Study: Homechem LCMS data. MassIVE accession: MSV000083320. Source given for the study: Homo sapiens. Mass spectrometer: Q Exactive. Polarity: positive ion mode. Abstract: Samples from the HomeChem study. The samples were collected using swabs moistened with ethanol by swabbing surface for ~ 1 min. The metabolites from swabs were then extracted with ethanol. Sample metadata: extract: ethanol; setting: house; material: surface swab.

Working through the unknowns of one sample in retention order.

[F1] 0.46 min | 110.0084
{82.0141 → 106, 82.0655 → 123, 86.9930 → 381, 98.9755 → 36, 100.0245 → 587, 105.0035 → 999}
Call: Likely magnesium adduct ion: MgC3H4NO2+.

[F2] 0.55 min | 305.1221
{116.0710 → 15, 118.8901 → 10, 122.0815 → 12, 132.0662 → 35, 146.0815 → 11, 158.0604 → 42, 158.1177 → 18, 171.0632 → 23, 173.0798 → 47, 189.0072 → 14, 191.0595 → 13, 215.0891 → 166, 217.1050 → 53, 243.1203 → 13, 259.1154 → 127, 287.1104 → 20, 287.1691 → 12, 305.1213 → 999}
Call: C11H22NaO8+; most likely C11H22O8 as [M+Na]+. No structure assigned. A better scan would help confirm this.
Ranked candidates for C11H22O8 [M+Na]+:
O=C(O)C(O)COCCOCCOCCOCCO (in silico): 0.16
none of these: 0.84

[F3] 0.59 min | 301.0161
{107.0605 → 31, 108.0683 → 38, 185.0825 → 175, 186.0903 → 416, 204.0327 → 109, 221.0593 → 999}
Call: Tentative formulas, best first: C10H10ClN4O3S+ (88% of fragment height). Losses from the precursor: SO3 to 221.0593.

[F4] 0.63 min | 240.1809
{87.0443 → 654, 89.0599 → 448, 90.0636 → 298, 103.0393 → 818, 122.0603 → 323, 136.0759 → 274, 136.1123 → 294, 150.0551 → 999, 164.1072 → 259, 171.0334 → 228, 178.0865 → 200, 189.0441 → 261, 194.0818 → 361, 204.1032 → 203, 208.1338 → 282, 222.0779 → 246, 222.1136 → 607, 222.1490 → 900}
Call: Ion formula C10H26NO5+; adduct and structure open. A better scan would help confirm this.

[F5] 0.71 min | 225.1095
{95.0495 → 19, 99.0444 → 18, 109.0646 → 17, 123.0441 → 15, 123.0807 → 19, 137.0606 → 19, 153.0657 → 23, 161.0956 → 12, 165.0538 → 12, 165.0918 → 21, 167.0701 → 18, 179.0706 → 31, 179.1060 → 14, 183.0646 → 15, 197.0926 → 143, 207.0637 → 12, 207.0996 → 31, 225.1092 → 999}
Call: Best ion formula, uncertain: C10H18NaO4+. A better scan would help confirm this.

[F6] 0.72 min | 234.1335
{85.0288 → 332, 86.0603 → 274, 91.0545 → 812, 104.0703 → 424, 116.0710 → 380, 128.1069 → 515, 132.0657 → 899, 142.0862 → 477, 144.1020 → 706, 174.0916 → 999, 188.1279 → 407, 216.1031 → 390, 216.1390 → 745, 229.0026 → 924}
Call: C10H20NO5+; most likely C10H19NO5 as [M+H]+. No structure assigned. A better scan would help confirm this.

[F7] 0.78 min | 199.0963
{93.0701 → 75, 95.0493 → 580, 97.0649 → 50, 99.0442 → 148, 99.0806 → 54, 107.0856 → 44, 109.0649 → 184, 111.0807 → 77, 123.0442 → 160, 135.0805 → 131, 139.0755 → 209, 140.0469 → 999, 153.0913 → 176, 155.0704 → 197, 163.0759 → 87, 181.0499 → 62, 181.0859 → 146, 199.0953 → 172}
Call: C10H15O4+; most likely C10H14O4 as [M+H]+. No structure assigned. A better scan would help confirm this.

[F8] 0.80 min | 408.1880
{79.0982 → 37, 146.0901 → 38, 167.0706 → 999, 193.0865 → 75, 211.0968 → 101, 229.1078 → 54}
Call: Peaks explained: 211.0968 C11H15O4+, 193.0865 C11H13O3+, 167.0706 C9H11O3+. Tentatively COc1cc(CC(O)CO)cc(OC)c1OC1OC(CO)C(O)C(O)C1O or a related isomer (C17H26O10, [M+NH4]+).
Ranked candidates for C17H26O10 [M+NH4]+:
COc1cc(CC(O)CO)cc(OC)c1OC1OC(CO)C(O)C(O)C1O: 0.52
Todatriol glucoside, COc1cc(CC(O)COC2OC(CO)C(O)C(O)C2O)cc(O)c1OC: 0.10
COc1cc(CC(O)COC2OC(CO)C(O)C(O)C2O)cc(OC)c1O: 0.06
none of these: 0.32

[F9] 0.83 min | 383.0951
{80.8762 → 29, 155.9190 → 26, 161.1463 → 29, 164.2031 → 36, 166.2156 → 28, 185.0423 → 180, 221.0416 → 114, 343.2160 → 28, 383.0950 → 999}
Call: Peaks explained: 221.0416 C9H10NaO5+, 185.0423 C6H10NaO5+. Best ion formula, uncertain: C15H20NaO10+.
Ranked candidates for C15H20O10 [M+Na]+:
Glucosyringic acid, COc1cc(C(=O)O)cc(OC)c1OC1OC(CO)C(O)C(O)C1O: 0.07
Benzoic acid + 1O, 2MeO, O-Hex, COc1cc(C(=O)OC2OC(CO)C(O)C(O)C2O)cc(OC)c1O: 0.07
COc1cc(C(=O)O)cc(CO)c1OC1OC(CO)C(O)C(O)C1O: 0.07
COc1cc(C(=O)OC2OC(CO)C(O)C(O)C2O)cc(O)c1OC: 0.07
COc1cc(C(=O)O)c(OC)cc1OC1OC(CO)C(O)C(O)C1O (in silico): 0.05
none of these: 0.67

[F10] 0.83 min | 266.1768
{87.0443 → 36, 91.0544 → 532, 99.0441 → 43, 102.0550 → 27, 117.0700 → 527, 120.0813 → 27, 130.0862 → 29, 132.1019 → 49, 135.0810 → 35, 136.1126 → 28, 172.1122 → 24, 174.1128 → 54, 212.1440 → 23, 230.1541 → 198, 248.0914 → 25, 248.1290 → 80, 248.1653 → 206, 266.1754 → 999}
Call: Best ion formula, uncertain: C15H24NO3+.

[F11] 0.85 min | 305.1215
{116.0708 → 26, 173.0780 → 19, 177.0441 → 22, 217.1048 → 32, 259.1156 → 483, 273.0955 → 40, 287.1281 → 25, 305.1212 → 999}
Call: Fragments: 273.0955 C10H18NaO7+, 259.1156 C10H20NaO6+, 217.1048 C8H18NaO5+. C11H22NaO8+; most likely C11H22O8 as [M+Na]+. No structure assigned.
Ranked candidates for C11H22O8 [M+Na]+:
O=C(O)C(O)COCCOCCOCCOCCO (in silico): 0.20
none of these: 0.80

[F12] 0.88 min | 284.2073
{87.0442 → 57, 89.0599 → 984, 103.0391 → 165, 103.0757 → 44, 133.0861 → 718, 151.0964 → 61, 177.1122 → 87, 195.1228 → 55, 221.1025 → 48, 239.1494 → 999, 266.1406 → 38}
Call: [M+NH4]+ of C12H26O6; best candidate, uncertain: 3,6,9,12,15-Pentaoxaheptadecan-1-ol, CCOCCOCCOCCOCCOCCO. Likely class: Organooxygen compounds.
Ranked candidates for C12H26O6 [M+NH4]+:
3,6,9,12,15-Pentaoxaheptadecan-1-ol, CCOCCOCCOCCOCCOCCO: 0.54
none of these: 0.46

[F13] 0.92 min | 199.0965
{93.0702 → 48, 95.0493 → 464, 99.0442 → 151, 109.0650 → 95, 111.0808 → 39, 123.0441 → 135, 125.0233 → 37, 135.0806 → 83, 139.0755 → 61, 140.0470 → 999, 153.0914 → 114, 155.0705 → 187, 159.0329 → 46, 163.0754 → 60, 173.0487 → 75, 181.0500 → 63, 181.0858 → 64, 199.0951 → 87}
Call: C10H15O4+; most likely C10H14O4 as [M+H]+. No structure assigned. A better scan would help confirm this.

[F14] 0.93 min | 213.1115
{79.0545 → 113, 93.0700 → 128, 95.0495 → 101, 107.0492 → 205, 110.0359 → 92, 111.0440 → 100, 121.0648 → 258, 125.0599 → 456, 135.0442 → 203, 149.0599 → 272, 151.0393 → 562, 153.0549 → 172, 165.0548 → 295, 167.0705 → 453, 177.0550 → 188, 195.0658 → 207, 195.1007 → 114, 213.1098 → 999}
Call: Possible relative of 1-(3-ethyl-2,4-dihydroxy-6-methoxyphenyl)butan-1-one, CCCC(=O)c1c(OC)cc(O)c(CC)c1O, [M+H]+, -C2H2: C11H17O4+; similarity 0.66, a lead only. Tentative formulas, best first: C11H17O4+ (86% of fragment height). Under C11H17O4+: fragments: 167.0705 C9H11O3+, 151.0393 C8H7O3+, 125.0599 C7H9O2+. Losses from the precursor: H2O to 195.1007, C2H6O to 167.0705.

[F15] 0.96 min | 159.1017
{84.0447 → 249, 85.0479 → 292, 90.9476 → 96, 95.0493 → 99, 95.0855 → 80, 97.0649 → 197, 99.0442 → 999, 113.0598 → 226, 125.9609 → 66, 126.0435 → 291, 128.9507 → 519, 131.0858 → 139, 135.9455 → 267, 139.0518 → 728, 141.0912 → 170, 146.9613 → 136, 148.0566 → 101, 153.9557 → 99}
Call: Fragment formulas: 113.0598 C6H9O2+, 99.0442 C5H7O2+. C8H15O3+; most likely C8H14O3 as [M+H]+. No structure assigned. Some main peaks are unassigned, so the spectrum may be mixed.

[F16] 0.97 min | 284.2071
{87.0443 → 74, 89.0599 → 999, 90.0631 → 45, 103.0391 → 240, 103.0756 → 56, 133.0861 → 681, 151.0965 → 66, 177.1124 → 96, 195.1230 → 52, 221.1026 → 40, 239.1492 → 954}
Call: Fragments: 239.1492 C10H23O6+, 89.0599 C4H9O2+. [M+NH4]+ of C12H26O6; best candidate, uncertain: 3,6,9,12,15-Pentaoxaheptadecan-1-ol, CCOCCOCCOCCOCCOCCO.
Ranked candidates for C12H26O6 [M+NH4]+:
3,6,9,12,15-Pentaoxaheptadecan-1-ol, CCOCCOCCOCCOCCOCCO: 0.54
none of these: 0.46

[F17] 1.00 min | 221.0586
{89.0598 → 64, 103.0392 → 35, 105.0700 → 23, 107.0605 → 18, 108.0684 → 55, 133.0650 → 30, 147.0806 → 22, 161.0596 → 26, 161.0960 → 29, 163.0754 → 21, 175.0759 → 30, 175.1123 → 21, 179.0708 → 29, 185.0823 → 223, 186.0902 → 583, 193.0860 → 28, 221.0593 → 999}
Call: C10H10ClN4+; most likely C10H9ClN4 as [M+H]+. No structure assigned. A better scan would help confirm this.

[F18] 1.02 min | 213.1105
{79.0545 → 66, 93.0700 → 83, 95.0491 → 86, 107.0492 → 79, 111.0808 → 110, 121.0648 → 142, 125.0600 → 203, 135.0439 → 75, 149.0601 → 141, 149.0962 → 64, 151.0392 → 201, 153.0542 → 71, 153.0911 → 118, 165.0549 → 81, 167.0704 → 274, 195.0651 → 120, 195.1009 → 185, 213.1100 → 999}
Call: Best ion formula, uncertain: C9H18NaO4+. A better scan would help confirm this.

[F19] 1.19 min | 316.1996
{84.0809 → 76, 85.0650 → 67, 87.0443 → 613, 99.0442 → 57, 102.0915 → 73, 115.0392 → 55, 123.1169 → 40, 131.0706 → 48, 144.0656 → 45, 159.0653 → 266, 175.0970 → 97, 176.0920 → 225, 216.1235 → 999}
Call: Fragments with one fitting formula: 115.0392 C5H7O3+, 102.0915 C5H12NO+, 99.0442 C5H7O2+, 87.0443 C4H7O2+, 85.0650 C5H9O+, 84.0809 C5H10N+.

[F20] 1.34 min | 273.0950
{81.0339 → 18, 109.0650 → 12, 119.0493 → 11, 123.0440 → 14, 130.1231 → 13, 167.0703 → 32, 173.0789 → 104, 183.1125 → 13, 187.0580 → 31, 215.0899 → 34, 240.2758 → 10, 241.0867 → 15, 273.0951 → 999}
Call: Main product ions: 215.0899 C8H16NaO5+, 187.0580 C6H12NaO5+, 173.0789 C6H14NaO4+, 167.0703 C9H11O3+. C10H18NaO7+; most likely C10H18O7 as [M+Na]+. No structure assigned.

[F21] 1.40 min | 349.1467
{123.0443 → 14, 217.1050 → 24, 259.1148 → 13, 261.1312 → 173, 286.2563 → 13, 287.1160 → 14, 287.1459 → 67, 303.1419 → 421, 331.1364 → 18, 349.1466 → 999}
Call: Tentative formulas, best first: C19H25O4S+ (78% of fragment height); C13H26NaO9+ (78% of fragment height). Top candidate: [M+H]+ of C19H24O4S. Losses from the precursor: CH2O2 to 303.1419.

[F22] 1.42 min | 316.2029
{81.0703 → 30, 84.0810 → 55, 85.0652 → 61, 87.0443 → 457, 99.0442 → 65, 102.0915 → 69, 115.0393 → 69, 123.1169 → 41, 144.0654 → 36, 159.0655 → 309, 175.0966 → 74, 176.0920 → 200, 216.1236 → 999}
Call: Fragments with one fitting formula: 115.0393 C5H7O3+, 102.0915 C5H12NO+, 99.0442 C5H7O2+, 87.0443 C4H7O2+, 85.0652 C5H9O+, 84.0810 C5H10N+.

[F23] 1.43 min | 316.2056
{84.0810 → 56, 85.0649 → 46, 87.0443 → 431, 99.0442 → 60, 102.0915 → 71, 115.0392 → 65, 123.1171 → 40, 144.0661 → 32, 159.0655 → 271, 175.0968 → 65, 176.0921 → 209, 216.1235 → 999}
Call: Fragments with one fitting formula: 115.0392 C5H7O3+, 102.0915 C5H12NO+, 99.0442 C5H7O2+, 87.0443 C4H7O2+, 84.0810 C5H10N+.

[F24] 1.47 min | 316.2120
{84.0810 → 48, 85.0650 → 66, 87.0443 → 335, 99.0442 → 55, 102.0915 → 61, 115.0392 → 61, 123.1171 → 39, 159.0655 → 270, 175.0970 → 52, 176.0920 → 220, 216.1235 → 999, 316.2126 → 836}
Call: Fragment formulas: 216.1235 C10H18NO4+, 87.0443 C4H7O2+. [M+H]+ of C16H29NO5; best candidate, uncertain: COC(=O)CCC(=O)OCCN1C(C)(C)CC(O)CC1(C)C.
Ranked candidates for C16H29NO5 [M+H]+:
COC(=O)CCC(=O)OCCN1C(C)(C)CC(O)CC1(C)C: 0.64
C=C(CC(=O)OC)OOCCN1C(C)(C)CC(O)CC1(C)C: 0.06
COC(=O)CCC(=O)OCCN1C(C)(C)CCC(O)C1(C)C: 0.03
none of these: 0.27

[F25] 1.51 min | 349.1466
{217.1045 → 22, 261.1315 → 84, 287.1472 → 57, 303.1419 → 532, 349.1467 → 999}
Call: Best ion formula, uncertain: C13H26NaO9+. Another ion of the same compound would help confirm this.
